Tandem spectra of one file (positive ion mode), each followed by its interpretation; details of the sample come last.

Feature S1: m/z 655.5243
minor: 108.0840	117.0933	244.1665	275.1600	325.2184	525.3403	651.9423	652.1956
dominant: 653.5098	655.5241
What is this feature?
Tentative composition C40H72NaO5+. A better scan would help confirm this. Elutes at 14.3 min.

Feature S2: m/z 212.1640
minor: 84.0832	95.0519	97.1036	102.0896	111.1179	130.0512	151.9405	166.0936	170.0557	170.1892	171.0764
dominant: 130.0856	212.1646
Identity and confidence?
Ion formula C12H22NO2+; adduct and structure open. A better scan would help confirm this. Elutes at 14.5 min.
Ranked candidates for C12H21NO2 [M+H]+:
- 0.22 1-cyclohexylpiperidine-2-carboxylic acid, O=C(O)C1CCCCN1C1CCCCC1
- 0.18 1-(cyclohexylamino)cyclopentane-1-carboxylic acid, O=C(O)C1(NC2CCCCC2)CCCC1
- 0.04 cyclohexyl piperidine-2-carboxylate, O=C(OC1CCCCC1)C1CCCCN1
- 0.56 none of these
Fragment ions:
- m/z 130.0856 C6H12NO2+
- m/z 212.1646 C12H22NO2+ (precursor)

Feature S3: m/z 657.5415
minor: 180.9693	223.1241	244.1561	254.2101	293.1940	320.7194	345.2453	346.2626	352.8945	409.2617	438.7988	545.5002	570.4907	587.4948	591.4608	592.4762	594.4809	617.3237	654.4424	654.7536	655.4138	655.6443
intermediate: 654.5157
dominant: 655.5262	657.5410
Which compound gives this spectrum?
Reads as inorganic or metal-containing ion. Elutes at 14.5 min.

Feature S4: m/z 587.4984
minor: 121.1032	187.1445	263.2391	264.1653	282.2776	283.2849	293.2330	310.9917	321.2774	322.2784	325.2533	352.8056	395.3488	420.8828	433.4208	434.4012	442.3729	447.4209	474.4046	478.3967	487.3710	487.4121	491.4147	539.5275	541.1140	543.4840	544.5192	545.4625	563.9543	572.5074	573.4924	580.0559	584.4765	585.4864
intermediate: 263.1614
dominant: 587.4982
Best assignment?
Tentative composition C38H67O4+. A better scan would help confirm this. Elutes at 14.5 min.

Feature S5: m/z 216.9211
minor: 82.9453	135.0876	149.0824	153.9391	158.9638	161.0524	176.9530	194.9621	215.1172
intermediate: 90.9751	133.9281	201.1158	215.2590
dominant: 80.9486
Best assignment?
Probably not a sample metabolite as such: salt cluster ion, C2O2ClF3Na3+. Elutes at 14.5 min.

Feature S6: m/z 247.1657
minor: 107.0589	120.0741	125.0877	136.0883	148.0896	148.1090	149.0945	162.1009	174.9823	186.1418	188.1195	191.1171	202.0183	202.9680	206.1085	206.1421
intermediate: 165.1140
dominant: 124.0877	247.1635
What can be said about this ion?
Ion formula C12H19N6+; adduct and structure open. A better scan would help confirm this. Elutes at 14.6 min.

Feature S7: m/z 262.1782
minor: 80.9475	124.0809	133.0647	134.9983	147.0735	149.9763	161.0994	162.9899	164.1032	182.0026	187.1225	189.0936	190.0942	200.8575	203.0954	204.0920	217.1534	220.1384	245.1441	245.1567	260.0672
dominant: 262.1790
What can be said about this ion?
Tentative composition C16H24NO2+. A better scan would help confirm this. Elutes at 14.6 min.

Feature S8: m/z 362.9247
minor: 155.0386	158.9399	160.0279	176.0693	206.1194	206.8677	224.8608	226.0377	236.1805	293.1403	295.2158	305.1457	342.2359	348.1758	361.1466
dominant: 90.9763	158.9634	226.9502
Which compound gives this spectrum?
Reads as inorganic or metal-containing ion. Elutes at 14.6 min.

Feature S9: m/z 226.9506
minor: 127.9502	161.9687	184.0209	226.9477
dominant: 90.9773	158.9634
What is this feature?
Probably not a sample metabolite as such: salt cluster ion, C3H3O6Na4+. A better scan would help confirm this. Elutes at 14.6 min.

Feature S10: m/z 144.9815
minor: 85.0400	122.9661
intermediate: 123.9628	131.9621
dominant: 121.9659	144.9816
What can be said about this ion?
Reads as inorganic or metal-containing ion. Elutes at 14.6 min.

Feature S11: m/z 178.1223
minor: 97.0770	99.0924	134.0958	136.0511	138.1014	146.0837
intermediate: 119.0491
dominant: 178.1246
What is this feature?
Losses from the precursor: C3H9N to 119.0491. Small ions: 134.0958 C9H12N+. Candidate ion formulas, none certain: C11H16NO+ (40% of fragment height). Elutes at 14.6 min.

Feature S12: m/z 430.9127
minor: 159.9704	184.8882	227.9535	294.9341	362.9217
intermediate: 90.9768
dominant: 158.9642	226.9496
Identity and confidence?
Reads as inorganic or metal-containing ion. Elutes at 14.7 min.

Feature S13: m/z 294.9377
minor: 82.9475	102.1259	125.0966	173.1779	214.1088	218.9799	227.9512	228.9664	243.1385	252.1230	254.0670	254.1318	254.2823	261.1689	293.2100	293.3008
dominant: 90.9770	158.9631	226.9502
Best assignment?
Reads as inorganic or metal-containing ion. Elutes at 14.7 min.

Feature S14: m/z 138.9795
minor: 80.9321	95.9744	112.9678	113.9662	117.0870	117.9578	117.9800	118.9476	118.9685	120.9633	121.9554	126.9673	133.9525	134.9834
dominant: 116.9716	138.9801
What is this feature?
Reads as inorganic or metal-containing ion. A better scan would help confirm this. Elutes at 14.7 min.

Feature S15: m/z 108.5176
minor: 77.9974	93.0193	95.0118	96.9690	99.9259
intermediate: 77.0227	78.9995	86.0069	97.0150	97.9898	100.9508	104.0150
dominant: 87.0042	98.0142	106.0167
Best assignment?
No annotation. Elutes at 14.7 min.

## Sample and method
Sample origin: Mus musculus
Mass spectrometer: maXis
Study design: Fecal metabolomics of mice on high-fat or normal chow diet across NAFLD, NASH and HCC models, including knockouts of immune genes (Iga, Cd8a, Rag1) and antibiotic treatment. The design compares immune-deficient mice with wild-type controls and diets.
Genotype: wild type
Method: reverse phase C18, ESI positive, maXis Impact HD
Material: feces
Treatment: high-fat diet
Health: NASH, obesity, HCC
Antibiotics: none
Extract: ethanol-water (9:1)
Time: 11 months
Strain: C57Bl/6
Project: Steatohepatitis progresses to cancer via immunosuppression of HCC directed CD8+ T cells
